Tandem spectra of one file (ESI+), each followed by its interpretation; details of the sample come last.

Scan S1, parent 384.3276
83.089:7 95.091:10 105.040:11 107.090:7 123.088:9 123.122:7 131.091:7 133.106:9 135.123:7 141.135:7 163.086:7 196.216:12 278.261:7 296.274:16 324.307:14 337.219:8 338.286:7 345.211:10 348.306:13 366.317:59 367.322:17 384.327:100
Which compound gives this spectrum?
Ion formula probably C26H42NO+. RT 6.6 min.

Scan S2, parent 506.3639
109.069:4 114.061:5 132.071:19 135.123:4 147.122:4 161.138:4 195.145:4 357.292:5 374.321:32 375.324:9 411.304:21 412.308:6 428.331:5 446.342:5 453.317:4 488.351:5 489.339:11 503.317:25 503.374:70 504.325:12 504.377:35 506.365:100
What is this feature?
Losses from the precursor: NH3 to 489.339, C5H8O4 to 374.321. RT 5.6 min.

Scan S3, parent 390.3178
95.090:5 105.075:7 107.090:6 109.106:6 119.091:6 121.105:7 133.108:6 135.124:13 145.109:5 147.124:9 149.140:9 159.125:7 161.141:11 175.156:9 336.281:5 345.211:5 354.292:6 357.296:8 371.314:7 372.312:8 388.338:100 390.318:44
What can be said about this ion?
Fragments with one fitting formula: 161.141 C6H17N4O+, 149.140 C5H17N4O+. RT 6.6 min.

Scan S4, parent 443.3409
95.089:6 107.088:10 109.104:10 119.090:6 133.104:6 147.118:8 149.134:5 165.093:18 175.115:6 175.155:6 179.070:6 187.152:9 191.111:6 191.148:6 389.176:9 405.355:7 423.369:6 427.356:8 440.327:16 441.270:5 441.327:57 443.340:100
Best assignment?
Fragments with one fitting formula: 149.134 C11H17+, 109.104 C8H13+, 107.088 C8H11+. RT 8.3 min.

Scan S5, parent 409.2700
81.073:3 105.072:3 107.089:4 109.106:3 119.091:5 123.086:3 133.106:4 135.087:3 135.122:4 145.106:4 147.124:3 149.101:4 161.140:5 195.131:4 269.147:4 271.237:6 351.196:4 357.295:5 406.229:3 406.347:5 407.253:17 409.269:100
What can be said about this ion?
No confident match or formula. RT 5.5 min.

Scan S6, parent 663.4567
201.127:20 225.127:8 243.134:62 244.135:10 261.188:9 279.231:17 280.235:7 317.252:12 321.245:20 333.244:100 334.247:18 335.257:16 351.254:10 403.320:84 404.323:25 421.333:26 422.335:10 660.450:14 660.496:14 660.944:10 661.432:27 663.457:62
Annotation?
Ranked ion formulas (unconfirmed): C37H63N2O8+, score 0.23. RT 8.9 min.

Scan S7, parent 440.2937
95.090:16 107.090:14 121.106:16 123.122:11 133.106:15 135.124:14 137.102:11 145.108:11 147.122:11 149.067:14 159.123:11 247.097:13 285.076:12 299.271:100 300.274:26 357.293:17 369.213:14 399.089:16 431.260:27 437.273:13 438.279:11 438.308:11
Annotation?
Not annotated. RT 5.9 min.

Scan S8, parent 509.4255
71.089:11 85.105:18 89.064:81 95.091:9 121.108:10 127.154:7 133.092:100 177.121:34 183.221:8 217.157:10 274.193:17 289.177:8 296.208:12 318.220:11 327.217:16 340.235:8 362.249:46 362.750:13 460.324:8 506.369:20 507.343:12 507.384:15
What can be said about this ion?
No confident match or formula. RT 7.4 min.

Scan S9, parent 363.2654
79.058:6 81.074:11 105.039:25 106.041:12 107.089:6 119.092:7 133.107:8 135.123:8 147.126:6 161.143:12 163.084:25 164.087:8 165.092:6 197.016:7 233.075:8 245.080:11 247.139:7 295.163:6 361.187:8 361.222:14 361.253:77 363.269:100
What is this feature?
Fragments with one fitting formula: 161.143 C6H17N4O+, 147.126 C5H15N4O+. RT 6.5 min.

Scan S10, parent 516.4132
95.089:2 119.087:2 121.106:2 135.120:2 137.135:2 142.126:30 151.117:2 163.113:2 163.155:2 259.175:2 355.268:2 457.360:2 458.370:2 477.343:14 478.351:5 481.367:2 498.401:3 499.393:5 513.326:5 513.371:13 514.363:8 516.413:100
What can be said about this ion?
Losses from the precursor: NH3 to 499.393. Fragments with one fitting formula: 163.155 C6H19N4O+, 137.135 C10H17+, 135.120 C10H15+. RT 8.0 min.

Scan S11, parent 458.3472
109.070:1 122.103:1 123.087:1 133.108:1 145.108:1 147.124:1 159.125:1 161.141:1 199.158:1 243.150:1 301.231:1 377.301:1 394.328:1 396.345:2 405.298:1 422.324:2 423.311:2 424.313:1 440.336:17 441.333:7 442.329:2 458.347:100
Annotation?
Losses from the precursor: H2O + NH3 to 423.311. Fragments with one fitting formula: 161.141 C6H17N4O+. RT 6.0 min.

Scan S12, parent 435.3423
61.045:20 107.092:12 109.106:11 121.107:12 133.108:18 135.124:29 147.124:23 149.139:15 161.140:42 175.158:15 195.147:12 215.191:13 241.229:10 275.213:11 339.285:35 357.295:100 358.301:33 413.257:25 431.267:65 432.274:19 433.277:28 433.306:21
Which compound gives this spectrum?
Losses from the precursor: C6H6 to 357.295. Fragments with one fitting formula: 161.140 C6H17N4O+, 149.139 C5H17N4O+. RT 7.1 min.

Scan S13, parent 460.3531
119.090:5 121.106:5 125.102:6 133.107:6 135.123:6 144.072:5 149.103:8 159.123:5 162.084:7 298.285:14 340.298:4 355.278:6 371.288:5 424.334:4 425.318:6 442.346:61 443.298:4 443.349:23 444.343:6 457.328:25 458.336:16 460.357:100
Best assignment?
Losses from the precursor: H2O to 442.346. RT 5.8 min.

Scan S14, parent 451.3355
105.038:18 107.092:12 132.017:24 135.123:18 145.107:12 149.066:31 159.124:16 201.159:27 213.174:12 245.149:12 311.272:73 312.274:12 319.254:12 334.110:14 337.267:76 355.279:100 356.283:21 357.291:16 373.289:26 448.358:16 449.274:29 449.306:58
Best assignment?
Losses from the precursor: C6H6 to 373.289. RT 6.0 min.

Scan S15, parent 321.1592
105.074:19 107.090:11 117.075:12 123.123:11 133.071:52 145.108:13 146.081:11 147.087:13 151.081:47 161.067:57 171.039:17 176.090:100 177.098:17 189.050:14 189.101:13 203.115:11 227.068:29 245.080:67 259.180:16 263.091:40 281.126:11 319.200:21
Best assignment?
Fragments with one fitting formula: 146.081 C6H12NO3+. RT 5.8 min.

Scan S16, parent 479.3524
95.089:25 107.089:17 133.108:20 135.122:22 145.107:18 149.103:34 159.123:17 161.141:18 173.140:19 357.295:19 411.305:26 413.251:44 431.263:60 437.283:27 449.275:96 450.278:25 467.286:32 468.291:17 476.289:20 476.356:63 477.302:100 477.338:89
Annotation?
Fragments with one fitting formula: 161.141 C6H17N4O+. RT 5.9 min.

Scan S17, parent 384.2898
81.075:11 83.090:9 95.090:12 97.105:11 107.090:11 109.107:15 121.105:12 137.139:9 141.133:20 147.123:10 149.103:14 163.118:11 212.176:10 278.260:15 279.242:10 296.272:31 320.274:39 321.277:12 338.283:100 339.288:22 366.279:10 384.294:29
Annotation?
Losses from the precursor: H2O to 366.279, CH2O2 + H2O to 320.274. Ranked ion formulas (unconfirmed): C20H38N3O4+, score 0.11. RT 6.3 min.

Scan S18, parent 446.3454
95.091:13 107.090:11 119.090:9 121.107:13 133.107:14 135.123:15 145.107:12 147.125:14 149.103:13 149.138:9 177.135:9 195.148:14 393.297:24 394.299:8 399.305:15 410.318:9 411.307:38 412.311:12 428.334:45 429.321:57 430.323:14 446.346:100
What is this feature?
Losses from the precursor: NH3 to 429.321, H2O to 428.334. Fragments with one fitting formula: 147.125 C5H15N4O+. RT 6.5 min.

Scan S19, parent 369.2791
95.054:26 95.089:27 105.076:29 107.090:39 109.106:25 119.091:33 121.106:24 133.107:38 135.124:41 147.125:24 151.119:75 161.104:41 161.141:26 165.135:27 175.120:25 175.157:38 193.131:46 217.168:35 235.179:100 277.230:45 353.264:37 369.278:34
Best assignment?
Fragments with one fitting formula: 161.141 C6H17N4O+, 147.125 C5H15N4O+. RT 6.4 min.

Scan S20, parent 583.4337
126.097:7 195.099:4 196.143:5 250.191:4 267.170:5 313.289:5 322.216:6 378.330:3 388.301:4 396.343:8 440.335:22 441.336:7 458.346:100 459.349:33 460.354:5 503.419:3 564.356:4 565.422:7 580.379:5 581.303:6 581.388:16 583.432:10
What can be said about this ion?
Ranked ion formulas (unconfirmed): C32H59N2O7+, score 0.22. RT 6.4 min.

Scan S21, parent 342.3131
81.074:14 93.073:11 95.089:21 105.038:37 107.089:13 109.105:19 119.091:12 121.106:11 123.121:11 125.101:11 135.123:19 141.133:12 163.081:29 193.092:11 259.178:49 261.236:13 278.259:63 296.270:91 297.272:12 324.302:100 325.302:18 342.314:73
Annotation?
Losses from the precursor: H2O to 324.302. Ranked ion formulas (unconfirmed): C19H40N3O2+, score 0.56. Top candidate: [M+H]+ of C19H39N3O2. If C19H40N3O2+: main product ions: 324.302 C19H38N3O+, 296.270 C17H34N3O+, 278.259 C17H32N3+, 261.236 C17H29N2+. RT 5.8 min.

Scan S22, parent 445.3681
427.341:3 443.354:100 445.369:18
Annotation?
Ion formula probably C29H49O3+. Another ion of the same compound would help confirm this. RT 7.4 min.

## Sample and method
Source: Homo sapiens
MS platform: impact
Study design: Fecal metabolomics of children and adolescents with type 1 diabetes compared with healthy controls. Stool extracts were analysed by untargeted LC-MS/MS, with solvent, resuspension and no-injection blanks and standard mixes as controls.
Extract: methanol-water (1:1)
Method: C18 reverse phase, positive ESI, Bruker Maxis Impact
Material: feces
Clinical group: type 1 diabetes
Project: SEED Grants - - Fecal
